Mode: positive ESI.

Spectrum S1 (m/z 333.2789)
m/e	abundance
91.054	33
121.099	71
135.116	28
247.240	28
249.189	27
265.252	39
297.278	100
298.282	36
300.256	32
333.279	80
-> C22H37O2+; most likely C22H36O2 as [M+H]+. No structure assigned. Elutes at 10.1 min.

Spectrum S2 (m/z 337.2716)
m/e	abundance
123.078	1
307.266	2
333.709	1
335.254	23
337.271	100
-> Ion formula probably C19H38NaO3+. Elutes at 10.1 min.

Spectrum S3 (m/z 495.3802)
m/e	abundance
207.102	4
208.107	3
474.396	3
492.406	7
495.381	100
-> Ion formula C31H52NaO3+; adduct and structure open. This ion alone may not settle the call. Elutes at 10.2 min.

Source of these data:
Organism: Homo sapiens
Mass spectrometer: maXis
Study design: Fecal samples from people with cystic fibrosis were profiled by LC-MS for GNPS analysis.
Clinical group: cystic fibrosis
Material: feces
Data set: CF Fecal study
Tags: cystic fibrosis, fecal
